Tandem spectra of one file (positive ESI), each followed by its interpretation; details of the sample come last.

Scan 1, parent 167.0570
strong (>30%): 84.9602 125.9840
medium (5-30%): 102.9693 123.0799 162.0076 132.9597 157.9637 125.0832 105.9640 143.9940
Ion formula probably C6H7N4O2+. The call may need more than this one scan. Some main peaks are unassigned, so the spectrum may be mixed. Elutes at 111 s.

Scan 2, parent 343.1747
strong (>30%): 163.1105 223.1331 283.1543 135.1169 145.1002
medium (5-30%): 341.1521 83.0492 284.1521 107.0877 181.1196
Ion C17H27O7+, likely [M+H]+ of C17H26O7; structure open. Elutes at 183 s.

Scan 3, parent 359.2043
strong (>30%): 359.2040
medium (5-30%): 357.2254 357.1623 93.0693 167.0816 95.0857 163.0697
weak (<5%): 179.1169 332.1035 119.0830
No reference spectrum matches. No confident formula. By mass alone: 95.0857 C7H11+, 93.0693 C7H9+. Elutes at 185 s.

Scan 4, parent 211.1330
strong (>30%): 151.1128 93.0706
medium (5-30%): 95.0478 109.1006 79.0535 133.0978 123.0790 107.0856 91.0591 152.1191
The ion is C12H19O3+. A better scan would help confirm this. Elutes at 187 s.

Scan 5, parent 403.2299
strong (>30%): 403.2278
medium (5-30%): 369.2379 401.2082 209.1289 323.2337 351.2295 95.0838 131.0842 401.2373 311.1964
Ion formula probably C24H35O3S+. A better scan would help confirm this. Elutes at 187 s.

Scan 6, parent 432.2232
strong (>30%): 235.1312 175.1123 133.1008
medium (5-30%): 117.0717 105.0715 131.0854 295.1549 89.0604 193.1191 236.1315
Ion formula probably C20H34NO9+. Elutes at 188 s.
Fragment ions: 295.1549: C16H23O5+ | 235.1312: C14H19O3+ | 175.1123: C12H15O+ | 133.1008: C10H13+ | 131.0854: C10H11+ | 89.0604: C4H9O2+

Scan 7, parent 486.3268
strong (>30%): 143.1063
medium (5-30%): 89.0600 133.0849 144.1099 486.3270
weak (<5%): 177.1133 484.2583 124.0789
Tentatively CCCCCC(=O)OCCOCCOCCOCCOCCOCCOCCOCCO (C22H44O10, [M+NH4]+). Elutes at 189 s.
Fragment ions: 486.3270: C22H48NO10+ precursor | 143.1063: C8H15O2+ | 133.0849: C6H13O3+ | 89.0600: C4H9O2+
Chance of each structure for C22H44O10 [M+NH4]+: CCCCCC(=O)OCCOCCOCCOCCOCCOCCOCCOCCO (0.50) | not listed (0.50)

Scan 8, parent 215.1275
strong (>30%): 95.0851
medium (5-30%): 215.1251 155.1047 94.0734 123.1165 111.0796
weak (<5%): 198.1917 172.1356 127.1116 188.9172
Ion C11H19O4+, likely [M+H]+ of C11H18O4; structure open. A better scan would help confirm this. Elutes at 189 s.
Fragment ions: 127.1116: C8H15O+ (loss of C3H4O3) | 123.1165: C9H15+ (loss of C2H4O4) | 111.0796: C7H11O+ | 95.0851: C7H11+
Chance of each structure for C11H18O4 [M+H]+: [2-(acetyloxymethyl)cyclopentyl]methyl acetate, CC(=O)OCC1CCCC1COC(C)=O (0.09) | [1-(acetyloxymethyl)cyclopentyl]methyl acetate, CC(=O)OCC1(COC(C)=O)CCCC1 (0.05) | [(1R,2R)-2-acetyloxycycloheptyl] acetate, CC(=O)OC1CCCCCC1OC(C)=O (0.03) | not listed (0.83)

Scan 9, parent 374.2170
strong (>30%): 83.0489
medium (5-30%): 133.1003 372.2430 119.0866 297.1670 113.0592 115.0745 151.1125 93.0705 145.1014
Ion formula probably C18H32NO7+. This ion alone may not settle the call. Elutes at 197 s.
Fragment ions: 151.1125: C10H15O+ | 145.1014: C11H13+ | 133.1003: C10H13+ | 115.0745: C6H11O2+ | 113.0592: C6H9O2+ | 93.0705: C7H9+ | 83.0489: C5H7O+

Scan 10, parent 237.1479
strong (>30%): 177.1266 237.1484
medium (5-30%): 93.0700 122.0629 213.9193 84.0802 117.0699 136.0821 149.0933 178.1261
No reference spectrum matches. No confident formula. Precursor loses C2H4O2 to 177.1266. By mass alone: 117.0699 C9H9+, 93.0700 C7H9+, 84.0802 C5H10N+. Elutes at 200 s.

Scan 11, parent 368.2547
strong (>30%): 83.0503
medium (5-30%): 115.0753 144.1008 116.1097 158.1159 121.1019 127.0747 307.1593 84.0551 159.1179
Ion formula probably C19H34N3O4+. A better scan would help confirm this. Elutes at 206 s.

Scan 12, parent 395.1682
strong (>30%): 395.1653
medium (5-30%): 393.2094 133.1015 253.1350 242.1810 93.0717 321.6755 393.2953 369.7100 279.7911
Ion formula probably C18H28NaO8+. A better scan would help confirm this. Elutes at 208 s.

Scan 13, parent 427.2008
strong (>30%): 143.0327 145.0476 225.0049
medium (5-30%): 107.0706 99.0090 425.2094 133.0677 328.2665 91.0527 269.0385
Ion formula probably C18H35O9S+. A better scan would help confirm this. Elutes at 211 s.

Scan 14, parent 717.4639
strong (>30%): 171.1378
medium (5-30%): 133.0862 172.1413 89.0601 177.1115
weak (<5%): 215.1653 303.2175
Likely CCCCCCCC(=O)OCCOCCOCCOCCOCCOCCOCCOCCOCCOCCOCCOCCOCCO (C34H68O15, [M+H]+). Elutes at 222 s.
Fragment ions: 177.1115: C8H17O4+ from *CCOCCOCCOCCO | 171.1378: C10H19O2+ from *CCOC(=O)CCCCCCC | 133.0862: C6H13O3+ from *CCOCCOCCO | 89.0601: C4H9O2+ from *CCOCCO
Chance of each structure for C34H68O15 [M+H]+: CCCCCCCC(=O)OCCOCCOCCOCCOCCOCCOCCOCCOCCOCCOCCOCCOCCO (0.75) | not listed (0.25)

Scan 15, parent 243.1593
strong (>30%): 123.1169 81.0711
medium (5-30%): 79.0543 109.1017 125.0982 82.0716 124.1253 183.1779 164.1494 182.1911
The ion is C13H23O4+. A better scan would help confirm this. Elutes at 225 s.
Fragment ions: 123.1169: C9H15+ | 109.1017: C8H13+ | 79.0543: C6H7+

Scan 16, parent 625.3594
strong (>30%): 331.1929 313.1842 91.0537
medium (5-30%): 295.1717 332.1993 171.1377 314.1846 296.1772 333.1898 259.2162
Ion formula probably C34H57O6S2+. Elutes at 225 s.
Fragment ions: 331.1929: C17H31O4S+ | 313.1842: C17H29O3S+ | 295.1717: C17H27O2S+ | 171.1377: C10H19O2+ | 91.0537: C7H7+
Chance of each structure for C17H28O3S [2M+H]+: 4-undecylbenzenesulfonic acid, CCCCCCCCCCCc1ccc(S(=O)(=O)O)cc1 (0.30) | not listed (0.70)

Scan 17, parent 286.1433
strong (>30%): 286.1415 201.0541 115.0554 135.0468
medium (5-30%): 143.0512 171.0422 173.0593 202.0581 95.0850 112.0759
The ion is C17H20NO3+. A better scan would help confirm this. Elutes at 228 s.

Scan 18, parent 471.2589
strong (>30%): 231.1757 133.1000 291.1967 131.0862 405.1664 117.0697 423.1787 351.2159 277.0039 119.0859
Ion formula probably C24H39O9+. Elutes at 228 s.

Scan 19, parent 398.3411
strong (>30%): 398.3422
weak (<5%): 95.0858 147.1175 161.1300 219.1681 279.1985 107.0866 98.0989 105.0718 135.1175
Ion formula probably C27H44NO+. Elutes at 231 s.

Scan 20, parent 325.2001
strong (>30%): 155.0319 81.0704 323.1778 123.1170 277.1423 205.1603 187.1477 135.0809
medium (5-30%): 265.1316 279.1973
Ion formula probably C18H29O5+. Some main peaks are unassigned, so the spectrum may be mixed. Elutes at 233 s.

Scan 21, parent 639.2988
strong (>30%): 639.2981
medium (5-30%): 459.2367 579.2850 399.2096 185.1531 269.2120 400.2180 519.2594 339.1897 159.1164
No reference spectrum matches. No confident formula. Precursor loses C6H12O6 to 459.2367. By mass alone: 159.1164 C12H15+. Elutes at 236 s.

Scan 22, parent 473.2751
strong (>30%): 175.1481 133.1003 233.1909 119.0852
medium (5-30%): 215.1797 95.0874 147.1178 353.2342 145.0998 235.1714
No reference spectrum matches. No confident formula. By mass alone: 119.0852 C9H11+. Elutes at 237 s.

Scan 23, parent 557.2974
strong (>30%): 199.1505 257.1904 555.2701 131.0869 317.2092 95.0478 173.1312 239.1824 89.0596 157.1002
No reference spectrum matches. No confident formula. By mass alone: 89.0596 C4H9O2+. Commonly read as 89.0596 (polyethylene glycol unit), though other structures fit. Elutes at 238 s.

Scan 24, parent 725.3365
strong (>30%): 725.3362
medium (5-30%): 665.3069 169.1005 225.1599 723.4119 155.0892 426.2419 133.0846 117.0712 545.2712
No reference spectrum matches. No confident formula. Precursor loses C6H12O6 to 545.2712. By mass alone: 169.1005 C13H13+. Elutes at 246 s.

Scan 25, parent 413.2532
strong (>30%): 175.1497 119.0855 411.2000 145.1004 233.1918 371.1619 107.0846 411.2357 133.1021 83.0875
Ion formula probably C22H37O7+. Elutes at 249 s.

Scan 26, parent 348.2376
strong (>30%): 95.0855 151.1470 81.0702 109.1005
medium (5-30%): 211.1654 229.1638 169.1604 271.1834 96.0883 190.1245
Ion formula probably C17H34NO6+. Elutes at 251 s.
Fragment ions: 109.1005: C8H13+ | 95.0855: C7H11+ | 81.0702: C6H9+

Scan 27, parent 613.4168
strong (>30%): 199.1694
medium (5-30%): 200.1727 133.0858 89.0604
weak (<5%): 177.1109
Tentatively CCCCCCCCCC(=O)OCCOCCOCCOCCOCCOCCOCCOCCOCCOCCO (C30H60O12, [M+H]+). Elutes at 256 s.
Fragment ions: 199.1694: C12H23O2+ | 133.0858: C6H13O3+ | 89.0604: C4H9O2+
Chance of each structure for C30H60O12 [M+H]+: CCCCCCCCCC(=O)OCCOCCOCCOCCOCCOCCOCCOCCOCCOCCO (0.70) | not listed (0.30)

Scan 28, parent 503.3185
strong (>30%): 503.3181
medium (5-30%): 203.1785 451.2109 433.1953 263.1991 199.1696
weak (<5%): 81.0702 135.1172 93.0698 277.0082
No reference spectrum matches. No confident formula. By mass alone: 135.1172 C10H15+, 93.0698 C7H9+, 81.0702 C6H9+. Elutes at 258 s.

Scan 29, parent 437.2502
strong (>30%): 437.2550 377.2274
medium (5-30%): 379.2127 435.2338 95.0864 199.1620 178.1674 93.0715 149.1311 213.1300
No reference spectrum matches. No confident formula. Precursor loses C2H4O2 to 377.2274. By mass alone: 95.0864 C7H11+. Elutes at 264 s.

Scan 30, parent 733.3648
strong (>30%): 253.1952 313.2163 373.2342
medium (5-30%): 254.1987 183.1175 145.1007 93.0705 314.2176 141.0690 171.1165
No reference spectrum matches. No confident formula. By mass alone: 171.1165 C13H15+, 145.1007 C11H13+, 93.0705 C7H9+. Elutes at 265 s.

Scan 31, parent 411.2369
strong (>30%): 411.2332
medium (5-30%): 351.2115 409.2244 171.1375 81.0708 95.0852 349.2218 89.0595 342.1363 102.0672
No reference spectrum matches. No confident formula. By mass alone: 95.0852 C7H11+, 89.0595 C4H9O2+, 81.0708 C6H9+. Commonly read as 89.0595 (polyethylene glycol unit), though other structures fit. Elutes at 265 s.

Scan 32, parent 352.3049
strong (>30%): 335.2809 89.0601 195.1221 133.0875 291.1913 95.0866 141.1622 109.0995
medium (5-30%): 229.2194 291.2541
Ion formula probably C18H42NO5+. This ion alone may not settle the call. Elutes at 274 s.

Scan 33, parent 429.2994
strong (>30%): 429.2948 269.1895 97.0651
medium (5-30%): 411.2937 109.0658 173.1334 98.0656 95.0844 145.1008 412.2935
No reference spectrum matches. No confident formula. By mass alone: 173.1334 C13H17+, 145.1008 C11H13+, 97.0651 C6H9O+. Elutes at 281 s.

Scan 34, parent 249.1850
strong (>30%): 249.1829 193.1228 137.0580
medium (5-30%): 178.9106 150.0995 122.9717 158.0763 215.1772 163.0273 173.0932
The ion is C16H25O2+. A better scan would help confirm this. Elutes at 284 s.

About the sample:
Organism or sample type: Homo sapiens
MS platform: maXis
Study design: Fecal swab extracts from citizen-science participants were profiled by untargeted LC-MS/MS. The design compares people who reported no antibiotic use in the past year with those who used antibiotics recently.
Preparation in this study: Swab heads extracted with 90% ethanol, sonicated, dried and resuspended; RP-HPLC (Kinetex C18) with Bruker Impact HD qTOF, positive ESI, data-dependent MS/MS, 13 min gradient.
Material: feces (swab extract)
Extract: 90% ethanol
Method: RP C18 LC-MS/MS positive, maXis qTOF
Dataset: AMG 500 antibiotics 09222016
